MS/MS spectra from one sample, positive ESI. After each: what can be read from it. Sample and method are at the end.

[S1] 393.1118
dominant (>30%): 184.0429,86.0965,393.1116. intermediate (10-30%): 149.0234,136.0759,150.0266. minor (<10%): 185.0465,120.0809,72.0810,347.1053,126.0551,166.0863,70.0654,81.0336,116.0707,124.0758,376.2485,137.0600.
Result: Tentative composition C18H21N2O6S+. RT = 2.7 min.
Assigned peaks: 70.0654 C4H8N+; 72.0810 C4H10N+; 81.0336 C5H5O+; 86.0965 C5H12N+; 116.0707 C5H10NO2+; 120.0809 C8H10N+; 124.0758 C7H10NO+; 126.0551 C6H8NO2+; 136.0759 C8H10NO+; 137.0600 C8H9O2+; 149.0234 C8H5O3+; 166.0863 C9H12NO2+; 184.0429 C8H10NO2S+; 347.1053 C17H19N2O4S+ (loss of CH2O2); 393.1116 C18H21N2O6S+ precursor

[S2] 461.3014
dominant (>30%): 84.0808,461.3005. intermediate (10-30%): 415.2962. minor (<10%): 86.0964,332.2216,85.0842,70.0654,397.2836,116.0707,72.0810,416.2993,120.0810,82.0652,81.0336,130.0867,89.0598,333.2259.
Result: Tentative formulas, best first: C26H41N2O5+, score 0.81. Top candidate: [M+H]+ of C26H40N2O5. Under C26H41N2O5+: main product ions: 415.2962 C25H39N2O3+, 332.2216 C20H30NO3+, 86.0964 C5H12N+, 84.0808 C5H10N+, 70.0654 C4H8N+. Mass differences fit CH2O2 to 415.2962. RT = 2.8 min

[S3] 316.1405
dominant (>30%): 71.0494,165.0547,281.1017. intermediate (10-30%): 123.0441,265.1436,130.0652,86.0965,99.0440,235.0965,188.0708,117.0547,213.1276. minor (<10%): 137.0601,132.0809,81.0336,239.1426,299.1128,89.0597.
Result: Fragments with one fitting formula: 137.0601 C8H9O2+, 132.0809 C9H10N+, 130.0652 C9H8N+, 123.0441 C7H7O2+, 117.0547 C5H9O3+, 99.0440 C5H7O2+, 89.0597 C4H9O2+, 86.0965 C5H12N+, 81.0336 C5H5O+, 71.0494 C4H7O+. Commonly read as 130.0652 (indole methylene), 86.0965 (leucine or isoleucine immonium), though other structures fit. RT = 2.8 min

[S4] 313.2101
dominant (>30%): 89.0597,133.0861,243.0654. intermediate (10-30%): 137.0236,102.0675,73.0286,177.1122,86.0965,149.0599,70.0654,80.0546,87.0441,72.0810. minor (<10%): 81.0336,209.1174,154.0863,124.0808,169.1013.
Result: Fragments with one fitting formula: 133.0861 C6H13O3+, 89.0597 C4H9O2+, 87.0441 C4H7O2+, 86.0965 C5H12N+, 81.0336 C5H5O+, 73.0286 C3H5O2+, 72.0810 C4H10N+, 70.0654 C4H8N+. Commonly read as 133.0861 (polyethylene glycol unit), 89.0597 (polyethylene glycol unit), though other structures fit. RT = 2.8 min

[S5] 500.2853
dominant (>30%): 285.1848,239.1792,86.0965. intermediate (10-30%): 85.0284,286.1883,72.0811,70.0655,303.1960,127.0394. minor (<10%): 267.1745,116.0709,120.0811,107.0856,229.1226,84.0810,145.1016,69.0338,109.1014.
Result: Tentative composition C25H42NO9+. RT = 2.9 min.
Assigned peaks: 69.0338 C4H5O+; 85.0284 C4H5O2+; 107.0856 C8H11+; 109.1014 C8H13+; 127.0394 C6H7O3+; 145.1016 C11H13+; 229.1226 C15H17O2+; 239.1792 C18H23+; 267.1745 C19H23O+; 303.1960 C19H27O3+

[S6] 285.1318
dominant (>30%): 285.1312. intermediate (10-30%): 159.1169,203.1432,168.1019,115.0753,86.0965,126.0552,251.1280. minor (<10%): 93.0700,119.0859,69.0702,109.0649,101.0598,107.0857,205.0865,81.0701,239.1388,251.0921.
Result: Fragments with one fitting formula: 159.1169 C12H15+, 126.0552 C6H8NO2+, 119.0859 C9H11+, 115.0753 C6H11O2+, 109.0649 C7H9O+, 107.0857 C8H11+, 101.0598 C5H9O2+, 93.0700 C7H9+, 86.0965 C5H12N+, 81.0701 C6H9+, 69.0702 C5H9+. Commonly read as 86.0965 (leucine or isoleucine immonium), though other structures fit. RT = 2.9 min

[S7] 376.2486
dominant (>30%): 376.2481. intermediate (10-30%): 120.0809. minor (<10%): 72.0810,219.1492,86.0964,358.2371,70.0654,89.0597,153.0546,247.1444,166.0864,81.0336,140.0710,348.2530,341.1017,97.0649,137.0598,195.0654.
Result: Tentative composition C22H34NO4+. RT = 3.0 min.
Assigned peaks: 70.0654 C4H8N+; 72.0810 C4H10N+; 81.0336 C5H5O+; 86.0964 C5H12N+; 97.0649 C6H9O+; 120.0809 C8H10N+; 137.0598 C8H9O2+; 140.0710 C7H10NO2+; 153.0546 C8H9O3+; 166.0864 C9H12NO2+; 195.0654 C10H11O4+; 348.2530 C21H34NO3+ (loss of CO); 358.2371 C22H32NO3+ (loss of H2O); 376.2481 C22H34NO4+ precursor

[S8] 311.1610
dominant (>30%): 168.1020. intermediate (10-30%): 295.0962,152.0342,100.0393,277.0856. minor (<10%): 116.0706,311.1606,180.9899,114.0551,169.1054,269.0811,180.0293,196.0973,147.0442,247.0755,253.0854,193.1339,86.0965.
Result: Fragments with one fitting formula: 168.1020 C9H14NO2+, 116.0706 C5H10NO2+, 114.0551 C5H8NO2+, 100.0393 C4H6NO2+. RT = 3.0 min

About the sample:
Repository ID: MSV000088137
